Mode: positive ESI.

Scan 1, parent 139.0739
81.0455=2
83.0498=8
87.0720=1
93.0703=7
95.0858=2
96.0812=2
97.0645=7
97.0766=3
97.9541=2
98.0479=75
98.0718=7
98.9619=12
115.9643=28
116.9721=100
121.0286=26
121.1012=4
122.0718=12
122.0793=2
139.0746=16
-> Small ions: 93.0703 C7H9+, 83.0498 C5H7O+. Formula: undetermined. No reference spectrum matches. It comes off at 11.6 min.

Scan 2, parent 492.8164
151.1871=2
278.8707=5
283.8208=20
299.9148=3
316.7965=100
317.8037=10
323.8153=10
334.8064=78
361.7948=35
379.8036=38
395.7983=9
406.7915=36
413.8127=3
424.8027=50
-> Reads as inorganic or metal-containing ion. It comes off at 11.6 min.

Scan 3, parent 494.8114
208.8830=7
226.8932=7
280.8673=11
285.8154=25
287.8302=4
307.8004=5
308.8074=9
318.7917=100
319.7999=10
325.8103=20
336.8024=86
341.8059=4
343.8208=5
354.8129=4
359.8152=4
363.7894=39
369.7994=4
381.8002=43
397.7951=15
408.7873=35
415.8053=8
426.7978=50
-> Reads as inorganic or metal-containing ion. It comes off at 11.6 min.

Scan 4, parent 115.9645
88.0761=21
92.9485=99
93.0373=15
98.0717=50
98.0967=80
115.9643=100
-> Reads as inorganic or metal-containing ion. A better scan would help confirm this. It comes off at 11.6 min.

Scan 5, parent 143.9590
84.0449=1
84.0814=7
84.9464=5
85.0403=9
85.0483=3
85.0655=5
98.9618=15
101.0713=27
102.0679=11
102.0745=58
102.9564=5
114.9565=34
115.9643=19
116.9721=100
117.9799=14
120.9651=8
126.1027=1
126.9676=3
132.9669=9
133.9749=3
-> Reads as inorganic or metal-containing ion. It comes off at 11.6 min.

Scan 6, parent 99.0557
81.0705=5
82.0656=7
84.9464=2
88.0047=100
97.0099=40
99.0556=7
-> Composition C4H7N2O+; not identified further. Possibly formed in the source. Much of the strong signal is not assigned to this ion. It comes off at 11.6 min.

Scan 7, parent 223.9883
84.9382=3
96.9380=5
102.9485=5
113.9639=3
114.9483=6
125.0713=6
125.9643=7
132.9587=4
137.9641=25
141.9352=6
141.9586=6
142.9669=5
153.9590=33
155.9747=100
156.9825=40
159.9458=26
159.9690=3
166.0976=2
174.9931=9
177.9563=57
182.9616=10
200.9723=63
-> Reads as inorganic or metal-containing ion. It comes off at 11.6 min.

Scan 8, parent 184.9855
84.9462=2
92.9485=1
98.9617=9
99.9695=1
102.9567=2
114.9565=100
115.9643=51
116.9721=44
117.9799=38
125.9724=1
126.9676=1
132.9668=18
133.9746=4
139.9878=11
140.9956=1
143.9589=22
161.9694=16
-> Reads as inorganic or metal-containing ion. It comes off at 11.6 min.

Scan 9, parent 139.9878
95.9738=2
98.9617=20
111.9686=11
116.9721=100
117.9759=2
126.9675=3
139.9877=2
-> Reads as inorganic or metal-containing ion. A better scan would help confirm this. It comes off at 11.7 min.

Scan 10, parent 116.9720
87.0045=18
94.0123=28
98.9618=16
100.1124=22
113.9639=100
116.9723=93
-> Losses from the precursor: H2O to 98.9618. Formula: undetermined. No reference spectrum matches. It comes off at 11.7 min.

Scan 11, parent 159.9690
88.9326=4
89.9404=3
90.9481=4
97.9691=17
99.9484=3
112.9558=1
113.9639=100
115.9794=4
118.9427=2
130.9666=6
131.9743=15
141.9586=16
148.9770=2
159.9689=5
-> Reads as inorganic or metal-containing ion. It comes off at 11.7 min.

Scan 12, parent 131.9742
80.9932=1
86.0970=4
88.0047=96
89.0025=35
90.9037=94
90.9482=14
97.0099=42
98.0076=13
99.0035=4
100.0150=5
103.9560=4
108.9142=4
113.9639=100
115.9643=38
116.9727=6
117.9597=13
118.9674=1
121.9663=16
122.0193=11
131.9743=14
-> Reads as inorganic or metal-containing ion. A better scan would help confirm this. It comes off at 11.7 min.

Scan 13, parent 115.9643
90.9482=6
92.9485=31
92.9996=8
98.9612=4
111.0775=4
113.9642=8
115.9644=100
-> Reads as inorganic or metal-containing ion. It comes off at 11.7 min.

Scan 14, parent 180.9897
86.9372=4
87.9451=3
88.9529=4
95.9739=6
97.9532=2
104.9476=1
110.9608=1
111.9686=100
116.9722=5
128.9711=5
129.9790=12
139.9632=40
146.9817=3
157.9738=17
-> Reads as inorganic or metal-containing ion. It comes off at 11.7 min.

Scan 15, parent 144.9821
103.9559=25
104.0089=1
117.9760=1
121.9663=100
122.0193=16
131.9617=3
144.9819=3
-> Reads as inorganic or metal-containing ion. It comes off at 11.7 min.

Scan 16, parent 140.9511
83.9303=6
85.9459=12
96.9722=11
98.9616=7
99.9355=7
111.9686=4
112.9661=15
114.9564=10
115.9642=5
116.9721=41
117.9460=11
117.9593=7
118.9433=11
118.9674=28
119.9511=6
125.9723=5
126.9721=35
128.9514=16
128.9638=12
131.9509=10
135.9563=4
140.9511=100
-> Reads as inorganic or metal-containing ion. It comes off at 11.7 min.

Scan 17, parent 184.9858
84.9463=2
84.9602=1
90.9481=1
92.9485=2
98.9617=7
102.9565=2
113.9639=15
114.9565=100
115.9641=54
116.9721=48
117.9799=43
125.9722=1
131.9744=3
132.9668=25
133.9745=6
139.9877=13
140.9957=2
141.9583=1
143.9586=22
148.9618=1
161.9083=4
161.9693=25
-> Reads as inorganic or metal-containing ion. It comes off at 11.7 min.

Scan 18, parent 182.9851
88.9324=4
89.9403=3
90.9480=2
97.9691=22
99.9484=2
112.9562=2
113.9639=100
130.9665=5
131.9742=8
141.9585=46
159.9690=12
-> Reads as inorganic or metal-containing ion. It comes off at 11.8 min.

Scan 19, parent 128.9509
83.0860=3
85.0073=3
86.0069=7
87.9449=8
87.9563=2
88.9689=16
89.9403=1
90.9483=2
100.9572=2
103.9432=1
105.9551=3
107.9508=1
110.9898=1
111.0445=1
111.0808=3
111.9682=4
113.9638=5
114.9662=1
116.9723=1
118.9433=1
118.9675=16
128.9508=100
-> Reads as inorganic or metal-containing ion. It comes off at 11.8 min.

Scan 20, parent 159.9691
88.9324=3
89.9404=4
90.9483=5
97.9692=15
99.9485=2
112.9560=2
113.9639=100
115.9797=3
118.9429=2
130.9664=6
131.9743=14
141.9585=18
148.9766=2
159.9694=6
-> Reads as inorganic or metal-containing ion. It comes off at 11.8 min.

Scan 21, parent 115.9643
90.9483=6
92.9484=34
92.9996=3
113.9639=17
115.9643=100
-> Reads as inorganic or metal-containing ion. It comes off at 11.8 min.

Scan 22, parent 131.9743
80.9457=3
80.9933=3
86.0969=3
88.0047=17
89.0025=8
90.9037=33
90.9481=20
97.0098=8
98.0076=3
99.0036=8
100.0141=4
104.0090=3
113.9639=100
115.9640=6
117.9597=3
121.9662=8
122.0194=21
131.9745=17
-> Reads as inorganic or metal-containing ion. It comes off at 11.8 min.

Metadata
Organism or sample type: Streptomyces albus
Instrument: Q Exactive
Preparation in this study: Grown on ISP2 agar for 6 days; extracted with butanol or methanol; analysed on a Q Exactive.
Strain: ATCC 21838
Medium: ISP2 agar
Time: 6 days
Dataset: Streptomyces albus ATCC 21838
Repository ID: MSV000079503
